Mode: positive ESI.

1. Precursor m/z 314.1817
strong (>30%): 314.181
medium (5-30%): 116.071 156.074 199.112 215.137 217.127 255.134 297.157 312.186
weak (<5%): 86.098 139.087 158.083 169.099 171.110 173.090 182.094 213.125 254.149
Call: Tentative composition C13H24N5O4+. The call may need more than this one scan. Estimated probability 0.60. Eluted at 1.7 min.
Annotated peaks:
- 314.181 C13H24N5O4+ (precursor)
- 297.157 C13H21N4O4+ (NH3 lost)
- 255.134 C12H19N2O4+ (CH5N3 lost)
- 254.149 C12H20N3O3+ (CH4N2O lost)
- 182.094 C10H14O3+•
- 139.087 C7H11N2O+
- 116.071 C5H10NO2+

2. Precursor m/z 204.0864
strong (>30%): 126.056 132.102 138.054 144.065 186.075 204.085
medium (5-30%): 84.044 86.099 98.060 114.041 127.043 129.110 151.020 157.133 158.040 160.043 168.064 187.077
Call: Ion formula C8H14NO5+; adduct and structure open. This scan alone may not settle the call. Eluted at 1.6 min.

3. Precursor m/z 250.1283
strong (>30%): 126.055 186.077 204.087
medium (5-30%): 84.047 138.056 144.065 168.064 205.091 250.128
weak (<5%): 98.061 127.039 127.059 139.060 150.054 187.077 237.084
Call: Tentatively CCOC1OC(CO)C(O)C(O)C1NC(C)=O (C10H19NO6, [M+H]+). Class: Organooxygen compounds. Estimated probability 0.62. Eluted at 1.5 min.
Annotated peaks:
- 250.128 C10H20NO6+ (precursor)
- 204.087 C8H14NO5+ (C2H6O lost)
- 186.077 C8H12NO4+ (C2H8O2 lost)
- 144.065 C6H10NO3+
- 138.056 C7H8NO2+
- 126.055 C6H8NO2+
Chance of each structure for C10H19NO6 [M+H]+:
- 62% CCOC1OC(CO)C(O)C(O)C1NC(C)=O
- 38% not listed

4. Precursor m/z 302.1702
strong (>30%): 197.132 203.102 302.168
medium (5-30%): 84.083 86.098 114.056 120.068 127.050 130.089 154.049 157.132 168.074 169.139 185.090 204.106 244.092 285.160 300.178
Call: Fragments with one fitting formula: 127.050 C5H7N2O2+. Eluted at 1.6 min.

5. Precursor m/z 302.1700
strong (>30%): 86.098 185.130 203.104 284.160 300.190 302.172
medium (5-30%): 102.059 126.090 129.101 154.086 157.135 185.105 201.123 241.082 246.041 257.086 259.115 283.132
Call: Tentative composition C13H24N3O5+. This scan alone may not settle the call. Eluted at 1.6 min.

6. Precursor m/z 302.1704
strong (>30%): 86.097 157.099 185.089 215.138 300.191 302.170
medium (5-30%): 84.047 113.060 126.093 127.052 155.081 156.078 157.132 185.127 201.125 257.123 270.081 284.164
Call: Tentative composition C13H24N3O5+. This scan alone may not settle the call. Eluted at 1.7 min.

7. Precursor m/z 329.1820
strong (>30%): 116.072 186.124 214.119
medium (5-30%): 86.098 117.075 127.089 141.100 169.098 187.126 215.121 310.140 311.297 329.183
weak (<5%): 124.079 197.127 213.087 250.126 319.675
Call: C14H25N4O5+; most likely C14H24N4O5 as [M+H]+. No structure assigned. This scan alone may not settle the call. Estimated probability 0.86. Eluted at 1.8 min.
Annotated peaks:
- 329.183 C14H25N4O5+ (precursor)
- 214.119 C9H16N3O3+
- 213.087 C9H13N2O4+
- 186.124 C8H16N3O2+
- 169.098 C8H13N2O2+

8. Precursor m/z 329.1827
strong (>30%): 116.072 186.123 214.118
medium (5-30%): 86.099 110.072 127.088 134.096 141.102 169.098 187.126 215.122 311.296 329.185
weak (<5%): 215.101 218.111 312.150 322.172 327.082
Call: [M+H]+ of C14H24N4O5; a weak lead is Asn-Val-Pro, CC(C)C(NC(=O)C(N)CC(N)=O)C(=O)N1CCCC1C(=O)O or something close to it. Estimated probability 0.51. Eluted at 1.8 min.
Annotated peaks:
- 329.185 C14H25N4O5+ (precursor)
- 214.118 C9H16N3O3+
- 186.123 C8H16N3O2+
- 169.098 C8H13N2O2+
- 141.102 C7H13N2O+
- 134.096 C9H12N+
- 116.072 C5H10NO2+
- 110.072 C5H8N3+
Chance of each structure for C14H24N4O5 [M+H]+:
- 43% Asn-Val-Pro, CC(C)C(NC(=O)C(N)CC(N)=O)C(=O)N1CCCC1C(=O)O
- 57% not listed

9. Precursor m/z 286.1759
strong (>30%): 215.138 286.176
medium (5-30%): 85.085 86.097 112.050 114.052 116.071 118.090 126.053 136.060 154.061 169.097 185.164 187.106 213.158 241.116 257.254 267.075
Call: Tentative composition C13H24N3O4+. This scan alone may not settle the call. Eluted at 1.7 min.

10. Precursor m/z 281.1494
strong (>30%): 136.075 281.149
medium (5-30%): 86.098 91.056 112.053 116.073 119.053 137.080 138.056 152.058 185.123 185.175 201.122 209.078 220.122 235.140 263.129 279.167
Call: [M+H]+ of C14H20N2O4; a weak lead is Tyrosyl-Valine, CC(C)C(NC(=O)C(N)Cc1ccc(O)cc1)C(=O)O or something close to it. Class: Carboxylic acids and derivatives. Estimated probability 0.58. Eluted at 1.7 min.
Annotated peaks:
- 281.149 C14H21N2O4+ (precursor)
- 201.122 C9H17N2O3+ (C5H4O lost)
- 138.056 C7H8NO2+
- 136.075 C8H10NO+
Chance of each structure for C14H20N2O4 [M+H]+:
- 42% Tyrosyl-Valine, CC(C)C(NC(=O)C(N)Cc1ccc(O)cc1)C(=O)O
- 58% not listed

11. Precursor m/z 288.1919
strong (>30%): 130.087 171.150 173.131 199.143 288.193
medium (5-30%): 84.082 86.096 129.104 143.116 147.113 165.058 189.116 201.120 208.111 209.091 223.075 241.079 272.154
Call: Tentative composition C13H26N3O4+. This scan alone may not settle the call. Eluted at 1.6 min.

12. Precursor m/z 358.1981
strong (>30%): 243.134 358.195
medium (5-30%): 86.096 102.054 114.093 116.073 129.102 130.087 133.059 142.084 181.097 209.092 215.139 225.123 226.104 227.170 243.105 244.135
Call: C16H28N3O6+; most likely C16H27N3O6 as [M+H]+. No structure assigned. Class: Carboxylic acids and derivatives. This scan alone may not settle the call. Estimated probability 0.92. Eluted at 1.8 min.
Annotated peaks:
- 358.195 C16H28N3O6+ (precursor)
- 243.134 C11H19N2O4+
- 226.104 C6H16N3O6+
- 225.123 C11H17N2O3+
- 215.139 C10H19N2O3+
- 209.092 C10H13N2O3+
- 181.097 C9H13N2O2+
- 130.087 C6H12NO2+
- 129.102 C6H13N2O+
- 86.096 C5H12N+
Chance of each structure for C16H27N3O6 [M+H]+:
- 15% NCCCCCC(=O)NC(CCC(=O)O)C(=O)N1CCCC1C(=O)O (in silico)
- 85% not listed

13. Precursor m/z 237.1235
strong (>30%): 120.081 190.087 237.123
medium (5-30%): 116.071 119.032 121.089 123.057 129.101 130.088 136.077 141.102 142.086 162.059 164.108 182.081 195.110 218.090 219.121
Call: C12H17N2O3+; most likely C12H16N2O3 as [M+H]+. No structure assigned. Estimated probability 0.80. Eluted at 1.7 min.
Annotated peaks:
- 237.123 C12H17N2O3+ (precursor)
- 190.087 C11H12NO2+ (CH5NO lost)
- 182.081 C9H12NO3+ (C3H5N lost)
- 142.086 C7H12NO2+ (C5H5NO lost)
- 141.102 C7H13N2O+ (C5H4O2 lost)
- 120.081 C8H10N+
- 116.071 C5H10NO2+

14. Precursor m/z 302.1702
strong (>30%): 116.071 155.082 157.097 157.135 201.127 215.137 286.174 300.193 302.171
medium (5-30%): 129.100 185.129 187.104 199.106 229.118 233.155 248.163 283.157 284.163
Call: Tentative composition C13H24N3O5+. This scan alone may not settle the call. Eluted at 1.7 min.

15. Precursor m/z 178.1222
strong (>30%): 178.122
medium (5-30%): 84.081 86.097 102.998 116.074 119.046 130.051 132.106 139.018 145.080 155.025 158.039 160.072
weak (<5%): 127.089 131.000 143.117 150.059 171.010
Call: Tentative composition C11H16NO+. This scan alone may not settle the call. Eluted at 1.7 min.

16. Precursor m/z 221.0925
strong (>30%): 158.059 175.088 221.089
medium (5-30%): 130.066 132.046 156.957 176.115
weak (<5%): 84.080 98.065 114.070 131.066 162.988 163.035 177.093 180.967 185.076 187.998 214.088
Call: Precursor loses CH2O2 to 175.088. Fragments with one fitting formula: 130.066 C9H8N+, 84.080 C5H10N+. Eluted at 1.5 min.

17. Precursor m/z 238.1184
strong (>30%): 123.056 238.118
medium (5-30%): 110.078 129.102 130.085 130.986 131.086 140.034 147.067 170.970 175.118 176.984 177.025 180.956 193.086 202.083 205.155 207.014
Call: Tentative composition C11H16N3O3+. The call may need more than this one scan. Eluted at 1.6 min.

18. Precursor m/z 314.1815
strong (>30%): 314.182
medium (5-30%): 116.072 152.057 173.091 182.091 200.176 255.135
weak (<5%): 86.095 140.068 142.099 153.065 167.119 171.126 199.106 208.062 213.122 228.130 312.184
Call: Fragments with one fitting formula: 167.119 C9H15N2O+. Eluted at 1.7 min.

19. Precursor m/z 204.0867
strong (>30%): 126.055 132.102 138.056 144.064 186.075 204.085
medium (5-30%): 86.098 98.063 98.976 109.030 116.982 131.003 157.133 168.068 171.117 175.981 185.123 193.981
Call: Fragments with one fitting formula: 132.102 C6H14NO2+. Eluted at 1.5 min.

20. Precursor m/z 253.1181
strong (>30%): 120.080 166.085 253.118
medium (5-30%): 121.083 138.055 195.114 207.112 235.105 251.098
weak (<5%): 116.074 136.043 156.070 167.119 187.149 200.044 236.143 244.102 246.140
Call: Ion formula C12H17N2O4+; adduct and structure open. Eluted at 1.8 min.

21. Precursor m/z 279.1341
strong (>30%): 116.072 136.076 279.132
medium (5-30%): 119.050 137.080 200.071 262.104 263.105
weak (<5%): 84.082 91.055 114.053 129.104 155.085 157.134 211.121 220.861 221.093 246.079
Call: C14H19N2O4+; most likely C14H18N2O4 as [M+H]+. No structure assigned. Class: Carboxylic acids and derivatives. This scan alone may not settle the call. Estimated probability 0.87. Eluted at 1.8 min.
Annotated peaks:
- 279.132 C14H19N2O4+ (precursor)
- 200.071 C12H10NO2+ (C2H9NO2 lost)
- 136.076 C8H10NO+

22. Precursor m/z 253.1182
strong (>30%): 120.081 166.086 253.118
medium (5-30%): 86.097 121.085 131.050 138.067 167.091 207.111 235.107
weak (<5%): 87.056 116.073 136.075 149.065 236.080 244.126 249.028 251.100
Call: [M+H]+ of C12H16N2O4; probably Ser-phe, NC(CO)C(=O)NC(Cc1ccccc1)C(=O)O or a near isomer. Class: Carboxylic acids and derivatives. Estimated probability 0.86. Eluted at 1.8 min.
Annotated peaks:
- 253.118 C12H17N2O4+ (precursor)
- 235.107 C12H15N2O3+ (H2O lost)
- 166.086 C9H12NO2+ (C3H5NO2 lost)
- 136.075 C8H10NO+
- 131.050 C9H7O+
- 120.081 C8H10N+
- 86.097 C5H12N+
Chance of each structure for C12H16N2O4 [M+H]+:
- 86% Ser-phe, NC(CO)C(=O)NC(Cc1ccccc1)C(=O)O
- 14% not listed

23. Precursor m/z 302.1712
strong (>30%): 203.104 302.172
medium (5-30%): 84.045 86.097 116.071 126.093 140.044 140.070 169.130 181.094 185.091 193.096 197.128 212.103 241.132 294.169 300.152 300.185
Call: C13H24N3O5+; most likely C13H23N3O5 as [M+H]+. No structure assigned. Estimated probability 0.83. Eluted at 1.6 min.
Annotated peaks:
- 302.172 C13H24N3O5+ (precursor)
- 212.103 C9H14N3O3+ (C4H10O2 lost)
- 203.104 C8H15N2O4+ (C5H9NO lost)
- 197.128 C10H17N2O2+
- 193.096 C10H13N2O2+
- 140.070 C7H10NO2+
- 116.071 C5H10NO2+
- 86.097 C5H12N+
- 84.045 C4H6NO+
Chance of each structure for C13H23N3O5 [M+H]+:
- 30% Val-Ser-Pro, CC(C)C(N)C(=O)NC(CO)C(=O)N1CCCC1C(=O)O
- 23% Val-Pro-Ser, CC(C)C(N)C(=O)N1CCCC1C(=O)NC(CO)C(=O)O
- 47% not listed

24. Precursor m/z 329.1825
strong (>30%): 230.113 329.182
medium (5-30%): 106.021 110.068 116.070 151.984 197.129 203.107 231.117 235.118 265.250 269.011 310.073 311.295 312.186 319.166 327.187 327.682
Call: C14H25N4O5+; most likely C14H24N4O5 as [M+H]+. No structure assigned. This scan alone may not settle the call. Estimated probability 0.72. Eluted at 1.5 min.
Annotated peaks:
- 329.182 C14H25N4O5+ (precursor)
- 235.118 C11H15N4O2+ (C3H10O3 lost)
- 230.113 C9H16N3O4+ (C5H9NO lost)
- 197.129 C10H17N2O2+
- 116.070 C5H10NO2+
Chance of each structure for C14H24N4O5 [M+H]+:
- 10% Asn-Val-Pro, CC(C)C(NC(=O)C(N)CC(N)=O)C(=O)N1CCCC1C(=O)O
- 4% Val-Asn-Pro, CC(C)C(N)C(=O)NC(CC(N)=O)C(=O)N1CCCC1C(=O)O
- 86% not listed

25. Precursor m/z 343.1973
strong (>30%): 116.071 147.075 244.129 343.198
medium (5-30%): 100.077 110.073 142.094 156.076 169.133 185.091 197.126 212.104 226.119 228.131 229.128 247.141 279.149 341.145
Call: [M+H]+ of C15H26N4O5; a weak lead is Val-Pro-Gln, CC(C)C(N)C(=O)N1CCCC1C(=O)NC(CCC(N)=O)C(=O)O or something close to it. This scan alone may not settle the call. Estimated probability 0.59. Eluted at 1.7 min.
Annotated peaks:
- 343.198 C15H27N4O5+ (precursor)
- 247.141 C9H19N4O4+ (C6H8O lost)
- 244.129 C10H18N3O4+ (C5H9NO lost)
- 226.119 C10H16N3O3+
- 212.104 C9H14N3O3+
- 169.133 C9H17N2O+
- 156.076 C6H10N3O2+
- 116.071 C5H10NO2+
Chance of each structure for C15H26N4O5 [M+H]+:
- 59% Val-Pro-Gln, CC(C)C(N)C(=O)N1CCCC1C(=O)NC(CCC(N)=O)C(=O)O
- 41% not listed

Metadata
Source: Mus musculus
Mass spectrometer: maXis
Preparation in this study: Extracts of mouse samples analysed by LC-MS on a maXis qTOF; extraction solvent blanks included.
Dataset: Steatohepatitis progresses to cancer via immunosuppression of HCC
